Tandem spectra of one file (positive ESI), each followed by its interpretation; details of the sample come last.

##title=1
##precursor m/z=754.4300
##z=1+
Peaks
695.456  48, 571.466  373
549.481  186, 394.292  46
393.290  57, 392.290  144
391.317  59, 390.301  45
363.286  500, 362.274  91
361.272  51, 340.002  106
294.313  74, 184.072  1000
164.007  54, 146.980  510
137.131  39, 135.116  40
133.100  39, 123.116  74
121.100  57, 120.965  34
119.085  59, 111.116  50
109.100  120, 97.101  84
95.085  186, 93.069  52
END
Small ions: 123.116 C9H15+, 121.100 C9H13+, 119.085 C9H11+, 109.100 C8H13+, 97.101 C7H13+, 95.085 C7H11+, 93.069 C7H9+. Formula: undetermined. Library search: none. It comes off at 3574 s.

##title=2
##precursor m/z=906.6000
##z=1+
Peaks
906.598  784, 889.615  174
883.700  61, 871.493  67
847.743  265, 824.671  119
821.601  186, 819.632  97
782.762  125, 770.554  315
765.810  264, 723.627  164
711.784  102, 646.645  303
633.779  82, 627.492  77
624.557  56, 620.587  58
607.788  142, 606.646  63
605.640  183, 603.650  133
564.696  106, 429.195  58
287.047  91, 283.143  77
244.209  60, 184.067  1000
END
Tentative composition C47H89NO13P+. It comes off at 3699 s.

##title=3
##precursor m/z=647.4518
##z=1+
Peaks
591.393  113 <C38H56O3P+>, 535.330  1000 <C34H48O3P+>
479.267  123 <C30H40O3P+>
END
[M+H]+ of C42H63O3P; probably Irgafos 168, CC(C)(C)c1ccc(OP(Oc2ccc(C(C)(C)C)cc2C(C)(C)C)Oc2ccc(C(C)(C)C)cc2C(C)(C)C)c(C(C)(C)C)c1 or a near isomer. Likely class: Benzene and substituted derivatives. Estimated probability 0.72. It comes off at 2793 s.
Chance of each structure for C42H63O3P [M+H]+: 41% Irgafos 168, CC(C)(C)c1ccc(OP(Oc2ccc(C(C)(C)C)cc2C(C)(C)C)Oc2ccc(C(C)(C)C)cc2C(C)(C)C)c(C(C)(C)C)c1; 59% something else

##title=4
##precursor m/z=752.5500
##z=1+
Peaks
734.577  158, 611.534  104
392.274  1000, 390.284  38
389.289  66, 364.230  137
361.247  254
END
Tentative composition C43H79NO7P+. It comes off at 3608 s.

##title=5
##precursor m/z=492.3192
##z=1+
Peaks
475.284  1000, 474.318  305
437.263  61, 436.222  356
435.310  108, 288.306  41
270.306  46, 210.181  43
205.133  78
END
Tentative composition C28H47NO4P+. Another ion of the same compound would help confirm this. It comes off at 2165 s.

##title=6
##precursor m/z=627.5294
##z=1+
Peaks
627.529  160 <C41H71O4+ precursor>, 571.386  265
515.324  1000, 459.262  178
395.312  74 <C24H43O4+>, 341.302  858 <C21H41O3+>
269.225  52 <C20H29+>, 203.178  145 <C15H23+>
171.116  55 <C13H15+>, 161.131  43 <C12H17+>
157.100  48 <C12H13+>, 147.116  72 <C11H15+>
145.100  52 <C11H13+>, 137.131  49 <C10H17+>
133.100  162 <C10H13+>, 131.084  78 <C10H11+>
123.116  112 <C9H15+>, 121.100  92 <C9H13+>
119.085  209 <C9H11+>, 117.069  68 <C9H9+>
111.116  53 <C8H15+>, 109.100  167 <C8H13+>
107.085  66 <C8H11+>, 105.069  141 <C8H9+>
97.100  109 <C7H13+>, 95.085  301 <C7H11+>
93.069  110 <C7H9+>, 91.054  177 <C7H7+>
END
Tentative composition C41H71O4+. Estimated probability 0.74. It comes off at 2330 s.

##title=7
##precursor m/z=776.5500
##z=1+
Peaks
758.587  152, 733.563  139
635.595  71, 591.593  82
577.558  33, 392.317  1000
390.291  96, 387.303  38
385.284  375 <C22H42O3P+>, 184.038  220 <C11H6NO2+>
END
Composition C45H79NO7P+; not identified further. Likely class: Glycerophospholipids. This scan alone may not settle the call. Estimated probability 0.91. It comes off at 3086 s.

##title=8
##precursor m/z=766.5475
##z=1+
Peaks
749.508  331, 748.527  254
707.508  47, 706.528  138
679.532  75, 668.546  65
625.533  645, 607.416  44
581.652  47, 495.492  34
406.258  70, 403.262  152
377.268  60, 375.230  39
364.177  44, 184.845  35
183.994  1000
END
Losses from the precursor: C2H4O2 to 706.528, C2H8NO4P to 625.533. Formula: undetermined. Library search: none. It comes off at 1961 s.

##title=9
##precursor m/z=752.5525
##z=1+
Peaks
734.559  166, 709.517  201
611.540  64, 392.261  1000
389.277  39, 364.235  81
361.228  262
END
Tentative composition C43H79NO7P+. It comes off at 3216 s.

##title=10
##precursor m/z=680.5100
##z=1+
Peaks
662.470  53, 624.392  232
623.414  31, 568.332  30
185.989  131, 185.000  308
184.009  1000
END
Likely inorganic or metal-containing ion. This scan alone may not settle the call. Estimated probability 0.50. It comes off at 1936 s.

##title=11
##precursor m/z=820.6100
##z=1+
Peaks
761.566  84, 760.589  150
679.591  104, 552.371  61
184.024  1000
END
Losses from the precursor: C2H4O2 to 760.589, C2H8NO4P to 679.591. Formula: undetermined. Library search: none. It comes off at 2942 s.

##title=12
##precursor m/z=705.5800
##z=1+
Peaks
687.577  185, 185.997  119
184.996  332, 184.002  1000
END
Tentative composition C39H82N2O6P+. This scan alone may not settle the call. It comes off at 2201 s.

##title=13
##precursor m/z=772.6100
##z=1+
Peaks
729.492  95, 631.600  104 <C42H79O3+>
184.989  101, 184.015  1000 <C7H7NO3P+>
END
Tentative composition C44H87NO7P+. Estimated probability 0.82. It comes off at 2830 s.

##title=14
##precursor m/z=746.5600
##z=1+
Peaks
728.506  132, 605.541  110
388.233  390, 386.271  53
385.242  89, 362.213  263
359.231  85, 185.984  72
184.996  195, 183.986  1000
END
Losses from the precursor: C2H8NO4P to 605.541. Tentative formulas, best first: C39H82NNaO8P+ 0.10. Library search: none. It comes off at 2173 s.

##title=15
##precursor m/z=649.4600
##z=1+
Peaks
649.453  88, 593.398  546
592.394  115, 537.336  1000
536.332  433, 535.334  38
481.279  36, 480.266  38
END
Losses from the precursor: C4H8 to 593.398. Tentative formulas, best first: C38H65O8+ 0.30. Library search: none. It comes off at 2525 s.

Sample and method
Species: Homo sapiens
Mass spectrometer: LTQ Orbitrap Velos
Study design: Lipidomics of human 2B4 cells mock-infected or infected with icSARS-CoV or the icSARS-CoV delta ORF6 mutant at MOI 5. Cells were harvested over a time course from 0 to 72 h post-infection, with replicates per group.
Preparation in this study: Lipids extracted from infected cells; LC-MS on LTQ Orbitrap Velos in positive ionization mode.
Run details: method: lipidomics, positive ionization, LTQ Orbitrap Velos; material: cells; time: 12 h post-infection; treatment: icSARS-CoV delta ORF6 mutant infection; dose: MOI 5; strain: 2B4
Study: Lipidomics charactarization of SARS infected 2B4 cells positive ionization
